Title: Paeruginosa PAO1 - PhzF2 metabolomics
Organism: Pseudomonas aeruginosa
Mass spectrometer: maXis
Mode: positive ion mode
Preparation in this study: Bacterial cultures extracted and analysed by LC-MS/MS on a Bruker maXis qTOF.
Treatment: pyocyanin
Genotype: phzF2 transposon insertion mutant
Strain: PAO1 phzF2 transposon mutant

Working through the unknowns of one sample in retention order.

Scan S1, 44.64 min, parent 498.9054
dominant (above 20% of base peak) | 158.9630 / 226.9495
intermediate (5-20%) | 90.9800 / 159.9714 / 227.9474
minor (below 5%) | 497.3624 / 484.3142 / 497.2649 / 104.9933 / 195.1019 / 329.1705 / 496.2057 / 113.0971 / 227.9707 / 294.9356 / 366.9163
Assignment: Likely inorganic or metal-containing ion.

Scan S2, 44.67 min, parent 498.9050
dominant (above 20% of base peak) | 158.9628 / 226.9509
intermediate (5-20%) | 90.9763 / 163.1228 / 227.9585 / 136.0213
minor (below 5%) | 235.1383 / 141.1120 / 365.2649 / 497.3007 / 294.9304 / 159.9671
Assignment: Likely inorganic or metal-containing ion.

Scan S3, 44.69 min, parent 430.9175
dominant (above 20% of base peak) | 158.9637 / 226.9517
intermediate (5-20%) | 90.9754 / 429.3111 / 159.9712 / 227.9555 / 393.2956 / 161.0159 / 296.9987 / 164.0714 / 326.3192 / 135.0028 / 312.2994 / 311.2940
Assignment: Likely inorganic or metal-containing ion.

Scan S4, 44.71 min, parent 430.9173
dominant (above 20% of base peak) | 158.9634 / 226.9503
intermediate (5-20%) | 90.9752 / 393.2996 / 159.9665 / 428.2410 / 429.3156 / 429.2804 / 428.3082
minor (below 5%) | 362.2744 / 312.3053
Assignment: Likely inorganic or metal-containing ion.

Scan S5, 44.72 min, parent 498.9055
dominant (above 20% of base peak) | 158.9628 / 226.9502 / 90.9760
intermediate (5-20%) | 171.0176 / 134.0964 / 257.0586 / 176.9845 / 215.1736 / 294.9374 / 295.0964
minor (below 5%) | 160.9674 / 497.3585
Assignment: Likely inorganic or metal-containing ion.

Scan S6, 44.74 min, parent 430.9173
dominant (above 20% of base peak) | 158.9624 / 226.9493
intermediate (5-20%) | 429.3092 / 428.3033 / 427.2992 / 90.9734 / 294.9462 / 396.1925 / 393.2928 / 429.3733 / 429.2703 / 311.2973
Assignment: Likely inorganic or metal-containing ion.

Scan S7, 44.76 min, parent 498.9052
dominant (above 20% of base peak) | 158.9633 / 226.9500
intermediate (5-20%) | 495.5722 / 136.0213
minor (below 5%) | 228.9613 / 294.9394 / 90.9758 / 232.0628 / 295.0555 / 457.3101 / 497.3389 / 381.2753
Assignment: Likely inorganic or metal-containing ion.

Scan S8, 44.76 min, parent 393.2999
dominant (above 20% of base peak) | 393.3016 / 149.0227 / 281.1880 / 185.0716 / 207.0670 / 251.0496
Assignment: Tentative composition C22H42NaO4+.

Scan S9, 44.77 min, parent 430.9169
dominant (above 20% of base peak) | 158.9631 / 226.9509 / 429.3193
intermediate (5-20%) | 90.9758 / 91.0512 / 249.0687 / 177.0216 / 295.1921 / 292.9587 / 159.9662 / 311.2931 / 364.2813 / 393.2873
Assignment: Likely inorganic or metal-containing ion.

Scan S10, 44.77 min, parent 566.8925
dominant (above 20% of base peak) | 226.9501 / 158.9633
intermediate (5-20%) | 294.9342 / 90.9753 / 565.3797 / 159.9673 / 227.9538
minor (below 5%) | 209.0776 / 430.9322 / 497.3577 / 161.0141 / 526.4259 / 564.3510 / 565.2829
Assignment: Likely inorganic or metal-containing ion.

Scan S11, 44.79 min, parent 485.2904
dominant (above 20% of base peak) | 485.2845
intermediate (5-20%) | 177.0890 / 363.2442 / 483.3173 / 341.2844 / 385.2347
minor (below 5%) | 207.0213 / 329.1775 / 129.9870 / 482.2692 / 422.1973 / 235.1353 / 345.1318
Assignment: Tentative composition C27H42NaO6+.
Assigned peaks: 485.2845 = precursor; 345.1318 = C17H22NaO6+; 341.2844 = C24H37O+; 177.0890 = C9H14NaO2+

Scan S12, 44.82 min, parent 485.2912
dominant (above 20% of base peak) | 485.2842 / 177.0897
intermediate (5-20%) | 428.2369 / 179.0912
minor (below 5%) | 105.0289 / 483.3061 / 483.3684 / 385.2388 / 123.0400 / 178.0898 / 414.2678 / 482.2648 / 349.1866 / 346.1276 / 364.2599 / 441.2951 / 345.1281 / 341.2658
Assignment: Tentative composition C27H42NaO6+.

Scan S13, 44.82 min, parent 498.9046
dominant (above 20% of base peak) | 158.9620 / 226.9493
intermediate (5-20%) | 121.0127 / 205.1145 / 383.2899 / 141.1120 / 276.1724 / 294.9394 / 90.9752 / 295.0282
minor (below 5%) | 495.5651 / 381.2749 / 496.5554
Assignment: Likely inorganic or metal-containing ion.

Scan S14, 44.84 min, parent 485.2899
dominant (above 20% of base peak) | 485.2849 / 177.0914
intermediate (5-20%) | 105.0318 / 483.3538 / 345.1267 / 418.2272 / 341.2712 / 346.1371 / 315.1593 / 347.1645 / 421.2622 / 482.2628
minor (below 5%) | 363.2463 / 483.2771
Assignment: Tentative composition C27H42NaO6+. A better scan would help confirm this.

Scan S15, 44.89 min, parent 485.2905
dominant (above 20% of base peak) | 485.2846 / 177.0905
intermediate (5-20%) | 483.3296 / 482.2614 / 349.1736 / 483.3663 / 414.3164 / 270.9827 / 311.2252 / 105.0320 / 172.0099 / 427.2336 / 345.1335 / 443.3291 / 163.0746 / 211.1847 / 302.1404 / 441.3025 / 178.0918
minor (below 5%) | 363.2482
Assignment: Tentative composition C27H42NaO6+.

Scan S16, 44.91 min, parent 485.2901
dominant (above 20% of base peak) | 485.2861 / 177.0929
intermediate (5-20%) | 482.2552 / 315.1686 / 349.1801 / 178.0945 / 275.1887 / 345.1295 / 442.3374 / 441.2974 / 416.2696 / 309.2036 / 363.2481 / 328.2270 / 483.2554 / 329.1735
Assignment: Tentative composition C27H42NaO6+.

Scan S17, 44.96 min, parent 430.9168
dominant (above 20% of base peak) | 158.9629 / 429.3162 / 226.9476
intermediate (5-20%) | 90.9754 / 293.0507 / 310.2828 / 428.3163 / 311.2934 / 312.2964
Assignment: Likely inorganic or metal-containing ion.

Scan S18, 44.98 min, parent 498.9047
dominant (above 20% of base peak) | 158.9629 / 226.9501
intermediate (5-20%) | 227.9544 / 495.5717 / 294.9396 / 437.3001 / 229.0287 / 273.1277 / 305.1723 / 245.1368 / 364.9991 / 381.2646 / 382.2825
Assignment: Likely inorganic or metal-containing ion.

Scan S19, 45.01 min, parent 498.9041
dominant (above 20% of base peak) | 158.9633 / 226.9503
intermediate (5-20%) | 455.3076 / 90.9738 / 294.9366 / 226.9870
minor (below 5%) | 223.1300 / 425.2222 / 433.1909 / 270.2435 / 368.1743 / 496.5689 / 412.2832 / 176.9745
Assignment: Likely inorganic or metal-containing ion.

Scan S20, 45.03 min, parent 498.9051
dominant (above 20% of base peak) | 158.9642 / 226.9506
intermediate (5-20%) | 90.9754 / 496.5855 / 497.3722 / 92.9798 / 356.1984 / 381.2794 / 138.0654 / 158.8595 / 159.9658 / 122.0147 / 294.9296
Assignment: Likely inorganic or metal-containing ion.

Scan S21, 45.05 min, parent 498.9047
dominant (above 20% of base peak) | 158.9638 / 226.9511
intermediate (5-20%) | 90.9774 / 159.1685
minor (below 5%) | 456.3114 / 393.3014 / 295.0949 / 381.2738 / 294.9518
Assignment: Likely inorganic or metal-containing ion.

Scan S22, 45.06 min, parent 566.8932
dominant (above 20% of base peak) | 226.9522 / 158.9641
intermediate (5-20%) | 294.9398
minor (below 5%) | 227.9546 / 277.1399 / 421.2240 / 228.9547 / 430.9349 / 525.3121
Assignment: Likely inorganic or metal-containing ion.
